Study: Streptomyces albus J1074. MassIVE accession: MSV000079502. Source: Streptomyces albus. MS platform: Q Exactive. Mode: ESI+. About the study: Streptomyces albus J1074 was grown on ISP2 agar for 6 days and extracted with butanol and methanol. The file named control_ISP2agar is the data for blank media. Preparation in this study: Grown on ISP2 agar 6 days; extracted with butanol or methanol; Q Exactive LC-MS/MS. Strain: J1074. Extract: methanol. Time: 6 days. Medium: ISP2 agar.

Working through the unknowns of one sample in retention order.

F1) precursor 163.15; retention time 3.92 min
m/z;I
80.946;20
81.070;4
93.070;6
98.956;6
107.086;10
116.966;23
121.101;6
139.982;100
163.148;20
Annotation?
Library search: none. No formula scored well. Fragments with one fitting formula: 121.101 C9H13+, 107.086 C8H11+, 93.070 C7H9+.

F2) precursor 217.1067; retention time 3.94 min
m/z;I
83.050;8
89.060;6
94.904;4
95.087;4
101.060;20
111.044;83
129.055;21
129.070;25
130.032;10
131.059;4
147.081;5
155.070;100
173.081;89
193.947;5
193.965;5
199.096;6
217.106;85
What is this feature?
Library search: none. No formula scored well. Fragments with one fitting formula: 101.060 C5H9O2+, 89.060 C4H9O2+, 83.050 C5H7O+.

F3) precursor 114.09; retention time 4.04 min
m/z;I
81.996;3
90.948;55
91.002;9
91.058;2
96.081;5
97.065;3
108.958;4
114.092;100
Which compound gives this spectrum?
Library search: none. No formula scored well. Fragments with one fitting formula: 97.065 C6H9O+, 96.081 C6H10N+.

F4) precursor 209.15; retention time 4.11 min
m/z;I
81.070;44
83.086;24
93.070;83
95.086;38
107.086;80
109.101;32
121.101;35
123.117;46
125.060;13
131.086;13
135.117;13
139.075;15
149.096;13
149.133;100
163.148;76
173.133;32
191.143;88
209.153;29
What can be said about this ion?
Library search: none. No formula scored well. Fragments with one fitting formula: 83.086 C6H11+.

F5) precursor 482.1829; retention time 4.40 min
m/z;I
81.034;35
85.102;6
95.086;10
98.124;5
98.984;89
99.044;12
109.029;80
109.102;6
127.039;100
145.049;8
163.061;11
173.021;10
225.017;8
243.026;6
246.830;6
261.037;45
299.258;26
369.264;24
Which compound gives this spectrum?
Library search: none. No formula scored well. Fragments with one fitting formula: 109.102 C8H13+, 99.044 C5H7O2+, 95.086 C7H11+, 85.102 C6H13+, 81.034 C5H5O+.

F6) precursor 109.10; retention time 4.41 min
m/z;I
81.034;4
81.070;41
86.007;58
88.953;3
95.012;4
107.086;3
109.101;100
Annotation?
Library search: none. No formula scored well. Fragments with one fitting formula: 107.086 C8H11+, 81.070 C6H9+.

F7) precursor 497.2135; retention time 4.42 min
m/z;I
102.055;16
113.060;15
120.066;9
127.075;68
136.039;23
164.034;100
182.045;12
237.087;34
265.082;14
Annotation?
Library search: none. No formula scored well. Fragments with one fitting formula: 120.066 C4H10NO3+, 102.055 C4H8NO2+.

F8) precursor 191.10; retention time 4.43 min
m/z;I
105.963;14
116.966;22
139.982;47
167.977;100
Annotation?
Likely inorganic or metal-containing ion.

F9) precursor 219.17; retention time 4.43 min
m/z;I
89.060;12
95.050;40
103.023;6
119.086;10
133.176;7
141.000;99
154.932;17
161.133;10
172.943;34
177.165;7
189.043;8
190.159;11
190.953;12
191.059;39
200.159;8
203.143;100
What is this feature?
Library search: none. No formula scored well. Fragments with one fitting formula: 89.060 C4H9O2+.

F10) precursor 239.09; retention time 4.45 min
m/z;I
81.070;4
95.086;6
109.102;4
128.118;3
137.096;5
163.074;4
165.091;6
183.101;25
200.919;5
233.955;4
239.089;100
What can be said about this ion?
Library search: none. No formula scored well. Fragments with one fitting formula: 128.118 C6H14N3+, 109.102 C8H13+, 95.086 C7H11+, 81.070 C6H9+.

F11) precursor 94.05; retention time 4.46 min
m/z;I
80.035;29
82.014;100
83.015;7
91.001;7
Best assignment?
Probably not a sample metabolite as such: magnesium adduct ion, MgC4H8N+.

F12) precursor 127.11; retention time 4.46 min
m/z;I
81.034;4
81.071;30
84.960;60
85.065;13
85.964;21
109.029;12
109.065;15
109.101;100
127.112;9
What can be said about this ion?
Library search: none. No formula scored well. Fragments with one fitting formula: 81.071 C6H9+.

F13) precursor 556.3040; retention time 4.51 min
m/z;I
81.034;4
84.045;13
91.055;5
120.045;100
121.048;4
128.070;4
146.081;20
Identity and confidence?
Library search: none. No formula scored well. Fragments with one fitting formula: 146.081 C6H12NO3+, 84.045 C4H6NO+.

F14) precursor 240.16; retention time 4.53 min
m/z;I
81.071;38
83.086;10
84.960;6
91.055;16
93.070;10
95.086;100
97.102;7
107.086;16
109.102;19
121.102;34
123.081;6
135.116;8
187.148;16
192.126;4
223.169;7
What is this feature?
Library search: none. No formula scored well. Fragments with one fitting formula: 121.102 C9H13+, 109.102 C8H13+, 107.086 C8H11+, 97.102 C7H13+, 95.086 C7H11+, 93.070 C7H9+, 91.055 C7H7+, 83.086 C6H11+, 81.071 C6H9+.

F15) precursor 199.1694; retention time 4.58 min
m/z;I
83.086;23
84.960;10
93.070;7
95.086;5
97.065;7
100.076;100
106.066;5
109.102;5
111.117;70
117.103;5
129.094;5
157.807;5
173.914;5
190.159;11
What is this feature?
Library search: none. No formula scored well. Fragments with one fitting formula: 111.117 C8H15+, 109.102 C8H13+, 95.086 C7H11+, 83.086 C6H11+.

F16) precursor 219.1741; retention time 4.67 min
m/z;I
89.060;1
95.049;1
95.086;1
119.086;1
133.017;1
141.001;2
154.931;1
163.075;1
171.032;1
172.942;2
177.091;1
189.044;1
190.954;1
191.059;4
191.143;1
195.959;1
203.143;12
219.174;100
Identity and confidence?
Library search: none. No formula scored well. Fragments with one fitting formula: 119.086 C9H11+, 95.086 C7H11+.

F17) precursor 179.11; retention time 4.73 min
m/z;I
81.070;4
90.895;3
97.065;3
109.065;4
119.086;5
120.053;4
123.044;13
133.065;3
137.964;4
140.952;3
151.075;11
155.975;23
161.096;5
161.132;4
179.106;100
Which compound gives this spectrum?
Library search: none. No formula scored well.

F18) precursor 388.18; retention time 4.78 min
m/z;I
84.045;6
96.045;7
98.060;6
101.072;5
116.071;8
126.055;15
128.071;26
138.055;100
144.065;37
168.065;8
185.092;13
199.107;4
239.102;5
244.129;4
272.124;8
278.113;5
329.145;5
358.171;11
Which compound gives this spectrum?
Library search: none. No formula scored well. Fragments with one fitting formula: 144.065 C6H10NO3+, 116.071 C5H10NO2+, 101.072 C4H9N2O+, 96.045 C5H6NO+, 84.045 C4H6NO+.

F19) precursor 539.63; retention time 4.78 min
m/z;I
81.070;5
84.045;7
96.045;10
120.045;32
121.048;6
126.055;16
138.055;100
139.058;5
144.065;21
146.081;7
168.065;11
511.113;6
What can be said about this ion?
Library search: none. No formula scored well. Fragments with one fitting formula: 146.081 C6H12NO3+, 144.065 C6H10NO3+, 96.045 C5H6NO+, 84.045 C4H6NO+.

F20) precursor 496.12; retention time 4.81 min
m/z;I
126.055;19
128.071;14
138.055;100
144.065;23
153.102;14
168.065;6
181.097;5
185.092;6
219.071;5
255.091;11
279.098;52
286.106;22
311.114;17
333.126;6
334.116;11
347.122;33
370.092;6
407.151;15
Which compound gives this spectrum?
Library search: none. No formula scored well. Fragments with one fitting formula: 144.065 C6H10NO3+.

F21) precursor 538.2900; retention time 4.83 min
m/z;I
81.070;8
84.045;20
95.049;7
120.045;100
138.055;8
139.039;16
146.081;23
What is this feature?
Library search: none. No formula scored well. Fragments with one fitting formula: 146.081 C6H12NO3+, 84.045 C4H6NO+, 81.070 C6H9+.

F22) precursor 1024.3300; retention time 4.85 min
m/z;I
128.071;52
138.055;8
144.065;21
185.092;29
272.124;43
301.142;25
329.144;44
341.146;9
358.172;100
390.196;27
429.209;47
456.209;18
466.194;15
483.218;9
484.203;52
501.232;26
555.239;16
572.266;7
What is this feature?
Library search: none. No formula scored well. Fragments with one fitting formula: 144.065 C6H10NO3+.

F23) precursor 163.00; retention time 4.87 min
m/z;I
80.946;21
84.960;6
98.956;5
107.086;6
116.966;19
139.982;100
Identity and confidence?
Likely inorganic or metal-containing ion.

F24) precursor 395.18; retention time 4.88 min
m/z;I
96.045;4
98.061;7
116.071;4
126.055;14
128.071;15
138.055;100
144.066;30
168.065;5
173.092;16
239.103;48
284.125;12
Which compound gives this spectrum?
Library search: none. No formula scored well. Fragments with one fitting formula: 173.092 C7H13N2O3+, 144.066 C6H10NO3+, 128.071 C6H10NO2+, 98.061 C5H8NO+.

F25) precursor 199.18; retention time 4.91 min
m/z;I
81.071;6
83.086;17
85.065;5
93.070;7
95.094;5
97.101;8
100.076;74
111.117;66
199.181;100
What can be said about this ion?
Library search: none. No formula scored well. Fragments with one fitting formula: 111.117 C8H15+, 100.076 C5H10NO+, 97.101 C7H13+, 85.065 C5H9O+, 83.086 C6H11+, 81.071 C6H9+.
